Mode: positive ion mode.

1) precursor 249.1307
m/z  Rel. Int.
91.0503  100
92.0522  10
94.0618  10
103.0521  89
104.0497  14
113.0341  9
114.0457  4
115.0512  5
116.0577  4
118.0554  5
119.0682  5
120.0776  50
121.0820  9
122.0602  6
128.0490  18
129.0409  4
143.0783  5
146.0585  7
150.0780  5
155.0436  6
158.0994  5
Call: Not annotated. Retention time: 362 s.

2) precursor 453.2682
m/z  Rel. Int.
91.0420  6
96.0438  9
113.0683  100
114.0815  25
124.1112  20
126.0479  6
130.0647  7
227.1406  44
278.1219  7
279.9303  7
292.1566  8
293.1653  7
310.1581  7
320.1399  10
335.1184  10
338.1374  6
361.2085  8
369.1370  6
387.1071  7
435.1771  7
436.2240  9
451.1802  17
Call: Small ions: 130.0647 C9H8N+, 124.1112 C8H14N+. Retention time: 364 s.

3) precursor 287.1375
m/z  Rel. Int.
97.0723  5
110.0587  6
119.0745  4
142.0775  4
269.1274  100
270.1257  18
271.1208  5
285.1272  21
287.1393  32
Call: Ion formula probably C14H20N2NaO3+. Retention time: 374 s.

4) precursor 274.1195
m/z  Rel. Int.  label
103.0524  18  C8H7+
104.0566  4
115.0518  17
116.0495  4  C8H6N+
130.0639  100  C9H8N+
131.0636  6
132.0799  4  C9H10N+
182.0952  6  C13H12N+ loss of CH4N2O3
255.1145  14
256.1126  7
Call: Ion formula probably C14H16N3O3+. This scan alone may not settle the call. Estimated probability 0.72. Retention time: 373 s.

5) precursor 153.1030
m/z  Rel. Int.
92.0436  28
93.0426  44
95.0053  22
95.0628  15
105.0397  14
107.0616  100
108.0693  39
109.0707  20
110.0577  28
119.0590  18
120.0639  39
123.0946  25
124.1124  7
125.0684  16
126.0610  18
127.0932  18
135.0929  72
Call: Composition C8H13N2O+; not identified further. This scan alone may not settle the call. Much of the strong signal is not assigned to this ion. Retention time: 375 s.

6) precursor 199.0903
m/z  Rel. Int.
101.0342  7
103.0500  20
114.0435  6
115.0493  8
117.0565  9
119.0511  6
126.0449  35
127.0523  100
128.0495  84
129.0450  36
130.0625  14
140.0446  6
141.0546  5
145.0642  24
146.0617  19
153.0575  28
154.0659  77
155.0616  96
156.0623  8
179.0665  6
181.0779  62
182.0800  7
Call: Neutral losses: H2O to 181.0779. Retention time: 383 s.

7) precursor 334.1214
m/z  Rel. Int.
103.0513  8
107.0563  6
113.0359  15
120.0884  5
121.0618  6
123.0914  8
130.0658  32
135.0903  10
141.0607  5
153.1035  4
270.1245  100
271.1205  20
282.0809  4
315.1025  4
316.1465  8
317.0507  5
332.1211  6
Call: Small ions: 130.0658 C9H8N+, 123.0914 C7H11N2+. Retention time: 376 s.

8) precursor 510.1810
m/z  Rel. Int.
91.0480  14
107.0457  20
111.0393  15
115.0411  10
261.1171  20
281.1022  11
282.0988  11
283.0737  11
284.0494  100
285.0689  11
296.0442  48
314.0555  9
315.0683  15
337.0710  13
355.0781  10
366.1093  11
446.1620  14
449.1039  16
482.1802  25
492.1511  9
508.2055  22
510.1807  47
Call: Neutral losses: CO to 482.1802, CH2O2 + H2O to 446.1620. Retention time: 361 s.

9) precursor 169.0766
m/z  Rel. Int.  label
115.0534  100  C9H7+ loss of C2H2N2
116.0553  16
140.0469  5
141.0554  5
169.0775  12
Call: Ion C11H9N2+, likely [M+H]+ of C11H8N2; structure open. This scan alone may not settle the call. Estimated probability 0.84. Retention time: 383 s.

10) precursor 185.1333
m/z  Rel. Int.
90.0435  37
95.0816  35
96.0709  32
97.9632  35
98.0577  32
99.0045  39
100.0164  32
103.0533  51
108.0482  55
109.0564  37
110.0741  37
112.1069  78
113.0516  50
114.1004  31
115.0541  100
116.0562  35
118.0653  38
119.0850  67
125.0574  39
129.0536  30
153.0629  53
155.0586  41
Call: Ion formula probably C14H17+. Much of the strong signal is not assigned to this ion. Retention time: 379 s.

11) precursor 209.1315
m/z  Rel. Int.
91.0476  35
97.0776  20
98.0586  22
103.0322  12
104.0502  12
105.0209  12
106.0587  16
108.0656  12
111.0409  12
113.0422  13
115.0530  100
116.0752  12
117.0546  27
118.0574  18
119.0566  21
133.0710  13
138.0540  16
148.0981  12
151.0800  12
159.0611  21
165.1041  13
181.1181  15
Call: No confident match or formula. Retention time: 389 s.

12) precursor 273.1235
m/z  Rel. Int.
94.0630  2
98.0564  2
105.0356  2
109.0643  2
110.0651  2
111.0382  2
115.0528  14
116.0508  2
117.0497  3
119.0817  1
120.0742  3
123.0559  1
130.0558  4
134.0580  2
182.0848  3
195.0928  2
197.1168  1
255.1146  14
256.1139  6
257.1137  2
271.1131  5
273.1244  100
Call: Ion formula probably C15H17N2O3+. This scan alone may not settle the call. Retention time: 361 s.

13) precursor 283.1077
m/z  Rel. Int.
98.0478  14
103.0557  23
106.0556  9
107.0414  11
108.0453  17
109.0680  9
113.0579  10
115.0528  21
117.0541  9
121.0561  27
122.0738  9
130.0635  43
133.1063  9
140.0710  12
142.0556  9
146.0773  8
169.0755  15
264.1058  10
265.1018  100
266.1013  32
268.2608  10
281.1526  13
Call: Small ions: 140.0710 C7H10NO2+, 117.0541 C5H9O3+. Retention time: 377 s.

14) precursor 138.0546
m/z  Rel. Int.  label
45.3526  6
110.0855  9
120.0447  100  C7H6NO+ loss of H2O
120.8704  9
125.3548  51
127.2502  5
Call: Ion formula probably C7H8NO2+. Estimated probability 0.83. Retention time: 365 s.

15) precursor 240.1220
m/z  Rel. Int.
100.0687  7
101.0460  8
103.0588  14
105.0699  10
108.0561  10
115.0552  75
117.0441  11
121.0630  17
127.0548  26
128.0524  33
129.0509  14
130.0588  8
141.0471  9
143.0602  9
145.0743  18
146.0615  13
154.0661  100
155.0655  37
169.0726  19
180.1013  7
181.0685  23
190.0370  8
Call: Small ions: 105.0699 C8H9+. Retention time: 389 s.

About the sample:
Species: Bacteria (unidentified marine isolate)
Mass spectrometer: micrOTOF-Q II
Insecticidal activity class: C
Extract: ethyl acetate
Medium: A1 liquid medium
Material: bacterial culture extract
Method: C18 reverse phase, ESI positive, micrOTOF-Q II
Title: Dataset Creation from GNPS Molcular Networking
